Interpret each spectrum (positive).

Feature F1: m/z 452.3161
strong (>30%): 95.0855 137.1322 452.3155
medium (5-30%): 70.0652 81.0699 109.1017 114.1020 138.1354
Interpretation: Low-mass fragments fit 109.1017 C8H13+, 95.0855 C7H11+, 81.0699 C6H9+, 70.0652 C4H8N+. Possible markers: 70.0652 (proline immonium). Retention 16.0 min.

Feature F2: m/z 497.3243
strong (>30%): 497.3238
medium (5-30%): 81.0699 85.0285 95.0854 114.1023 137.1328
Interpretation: Best ion formula, uncertain: C29H46NaO5+. Another ion of the same compound would help confirm this. Estimated probability 0.64. Retention 15.5 min.
Peaks: 81.0699 = C6H9+; 85.0285 = C4H5O2+; 95.0854 = C7H11+; 497.3238 = C29H46NaO5+ (precursor)

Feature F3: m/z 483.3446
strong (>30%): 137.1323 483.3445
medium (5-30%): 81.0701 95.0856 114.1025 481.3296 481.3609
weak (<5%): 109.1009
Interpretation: Low-mass fragments fit 109.1009 C8H13+, 95.0856 C7H11+, 81.0701 C6H9+. Retention 15.9 min.

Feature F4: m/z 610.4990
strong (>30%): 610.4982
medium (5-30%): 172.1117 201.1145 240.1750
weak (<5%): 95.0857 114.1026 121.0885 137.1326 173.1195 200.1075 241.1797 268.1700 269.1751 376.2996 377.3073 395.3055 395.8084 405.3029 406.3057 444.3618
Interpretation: Low-mass fragments fit 95.0857 C7H11+. Retention 16.1 min.

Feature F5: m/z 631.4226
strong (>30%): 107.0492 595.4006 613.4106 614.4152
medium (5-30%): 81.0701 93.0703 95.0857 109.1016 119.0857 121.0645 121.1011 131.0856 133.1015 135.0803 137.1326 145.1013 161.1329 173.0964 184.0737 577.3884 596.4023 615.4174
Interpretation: Precursor loses H2O to 613.4106, 2 H2O to 595.4006, 3 H2O to 577.3884. Ranked ion formulas (unconfirmed): C37H59O8+, score 0.55. The first would be C37H58O8 as [M+H]+. Assuming C37H59O8+: fragment formulas: 613.4106 C37H57O7+, 595.4006 C37H55O6+, 577.3884 C37H53O5+, 173.0964 C12H13O+, 161.1329 C12H17+, 145.1013 C11H13+, 135.0803 C9H11O+, 133.1015 C10H13+, 131.0856 C10H11+, 121.0645 C8H9O+, 119.0857 C9H11+, 109.1016 C8H13+, 107.0492 C7H7O+, 95.0857 C7H11+, 93.0703 C7H9+, 81.0701 C6H9+. Retention 16.1 min.

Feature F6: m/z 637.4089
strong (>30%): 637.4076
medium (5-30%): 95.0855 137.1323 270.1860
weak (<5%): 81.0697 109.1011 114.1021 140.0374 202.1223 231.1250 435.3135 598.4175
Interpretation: Low-mass fragments fit 109.1011 C8H13+, 95.0855 C7H11+, 81.0697 C6H9+. Retention 15.6 min.

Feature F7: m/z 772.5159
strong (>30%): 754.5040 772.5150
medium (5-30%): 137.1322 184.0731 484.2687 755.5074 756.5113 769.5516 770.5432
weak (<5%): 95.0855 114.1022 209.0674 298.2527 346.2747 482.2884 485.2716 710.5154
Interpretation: A weak lead: PS 35:3, C41H74NO10P, [M+H]+. A better scan would help confirm this. Estimated probability 0.59. Retention 15.8 min.
Peaks: 95.0855 = C7H11+; 184.0731 = C5H15NO4P+; 298.2527 = C21H32N+; 346.2747 = C22H36NO2+; 482.2884 = C22H45NO8P+; 484.2687 = C21H43NO9P+; 754.5040 = C41H73NO9P+; 772.5150 = C41H75NO10P+ (precursor)

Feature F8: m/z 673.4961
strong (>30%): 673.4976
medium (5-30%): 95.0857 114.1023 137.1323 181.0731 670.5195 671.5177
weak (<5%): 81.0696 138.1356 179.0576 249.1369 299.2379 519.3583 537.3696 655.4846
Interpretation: Precursor loses H2O to 655.4846. Low-mass fragments fit 95.0857 C7H11+, 81.0696 C6H9+. Retention 15.9 min.

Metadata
Source: Dictyonella (sponge)
Preparation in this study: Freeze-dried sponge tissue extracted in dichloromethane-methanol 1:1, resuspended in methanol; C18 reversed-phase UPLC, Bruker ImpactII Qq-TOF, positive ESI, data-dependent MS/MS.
Extract: dichloromethane-methanol (1:1)
Method: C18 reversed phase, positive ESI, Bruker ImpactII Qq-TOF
Material: frozen sponge tissue
Setting: Solomon Islands
Title: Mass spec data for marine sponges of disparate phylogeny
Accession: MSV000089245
